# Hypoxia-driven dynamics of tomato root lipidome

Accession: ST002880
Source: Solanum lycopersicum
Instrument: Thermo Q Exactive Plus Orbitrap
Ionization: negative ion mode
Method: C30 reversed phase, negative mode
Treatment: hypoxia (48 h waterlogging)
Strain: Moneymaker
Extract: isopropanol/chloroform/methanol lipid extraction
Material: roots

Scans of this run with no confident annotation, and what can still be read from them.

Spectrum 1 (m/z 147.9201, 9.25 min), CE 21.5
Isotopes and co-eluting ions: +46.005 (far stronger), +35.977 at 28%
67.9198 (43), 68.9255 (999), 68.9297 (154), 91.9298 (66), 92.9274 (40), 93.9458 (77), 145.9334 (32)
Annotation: Reads as inorganic or metal-containing ion.

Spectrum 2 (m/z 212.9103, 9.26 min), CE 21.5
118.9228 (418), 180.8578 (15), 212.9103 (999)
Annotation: Reads as inorganic or metal-containing ion.

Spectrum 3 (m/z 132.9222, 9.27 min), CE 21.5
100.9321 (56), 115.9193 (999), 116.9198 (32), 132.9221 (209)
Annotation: Reads as inorganic or metal-containing ion. A better scan would help confirm this.

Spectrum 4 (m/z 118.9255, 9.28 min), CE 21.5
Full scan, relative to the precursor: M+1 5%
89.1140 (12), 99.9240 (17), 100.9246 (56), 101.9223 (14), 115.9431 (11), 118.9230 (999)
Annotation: Reads as inorganic or metal-containing ion.

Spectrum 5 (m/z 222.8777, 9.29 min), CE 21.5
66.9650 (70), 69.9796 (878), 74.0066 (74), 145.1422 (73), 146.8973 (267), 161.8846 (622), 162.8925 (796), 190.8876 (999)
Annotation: Reads as inorganic or metal-containing ion.

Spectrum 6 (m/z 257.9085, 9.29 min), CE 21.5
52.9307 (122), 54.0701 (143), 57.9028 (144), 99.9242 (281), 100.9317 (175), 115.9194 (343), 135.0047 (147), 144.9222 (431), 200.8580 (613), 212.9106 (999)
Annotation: Reads as inorganic or metal-containing ion.

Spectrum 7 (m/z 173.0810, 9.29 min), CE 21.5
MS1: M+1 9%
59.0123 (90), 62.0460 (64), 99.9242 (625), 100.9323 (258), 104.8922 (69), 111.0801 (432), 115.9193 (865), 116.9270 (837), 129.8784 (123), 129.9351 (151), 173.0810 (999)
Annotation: Reads as inorganic or metal-containing ion.

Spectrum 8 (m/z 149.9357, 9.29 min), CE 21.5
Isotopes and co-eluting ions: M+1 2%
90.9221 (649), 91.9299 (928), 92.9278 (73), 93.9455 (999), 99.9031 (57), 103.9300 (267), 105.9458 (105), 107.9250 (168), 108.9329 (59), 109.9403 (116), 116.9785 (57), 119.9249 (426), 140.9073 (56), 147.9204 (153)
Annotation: Reads as inorganic or metal-containing ion.

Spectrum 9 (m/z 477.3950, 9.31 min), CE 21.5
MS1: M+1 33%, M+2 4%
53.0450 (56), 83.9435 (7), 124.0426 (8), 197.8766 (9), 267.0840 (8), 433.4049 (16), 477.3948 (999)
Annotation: Tentative composition C30H53O4-. A better scan would help confirm this.

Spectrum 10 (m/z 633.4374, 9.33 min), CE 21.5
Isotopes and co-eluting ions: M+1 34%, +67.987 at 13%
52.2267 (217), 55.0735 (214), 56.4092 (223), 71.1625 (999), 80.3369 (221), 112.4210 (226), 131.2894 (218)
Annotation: Tentative composition C37H61O8-. A better scan would help confirm this. Much of the strong signal is not assigned to this ion.

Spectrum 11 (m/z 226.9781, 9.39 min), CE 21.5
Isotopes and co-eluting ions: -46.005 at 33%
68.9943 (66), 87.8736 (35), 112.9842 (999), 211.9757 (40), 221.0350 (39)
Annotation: Reads as inorganic or metal-containing ion.

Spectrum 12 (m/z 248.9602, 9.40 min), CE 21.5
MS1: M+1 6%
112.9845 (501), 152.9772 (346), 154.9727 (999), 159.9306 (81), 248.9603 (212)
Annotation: Reads as inorganic or metal-containing ion.

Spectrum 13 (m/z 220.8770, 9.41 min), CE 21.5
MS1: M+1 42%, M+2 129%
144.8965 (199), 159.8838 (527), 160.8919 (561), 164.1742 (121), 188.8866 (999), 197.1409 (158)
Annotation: Reads as inorganic or metal-containing ion.

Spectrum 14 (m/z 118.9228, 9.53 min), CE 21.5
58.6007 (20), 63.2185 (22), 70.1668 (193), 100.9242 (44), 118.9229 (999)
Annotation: Reads as inorganic or metal-containing ion. A better scan would help confirm this. The spectrum may be mixed.

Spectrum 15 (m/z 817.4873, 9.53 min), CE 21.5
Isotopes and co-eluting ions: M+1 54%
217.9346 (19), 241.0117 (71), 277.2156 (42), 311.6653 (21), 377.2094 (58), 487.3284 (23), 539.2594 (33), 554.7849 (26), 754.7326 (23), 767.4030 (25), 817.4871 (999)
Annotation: Likely the lipid PI 33:3 (C42H75O13P, [M-H]-).

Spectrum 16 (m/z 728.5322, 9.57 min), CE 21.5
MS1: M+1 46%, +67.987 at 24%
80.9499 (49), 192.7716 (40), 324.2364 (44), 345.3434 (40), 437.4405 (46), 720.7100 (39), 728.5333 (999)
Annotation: Tentative composition C40H74NO10-. A better scan would help confirm this.
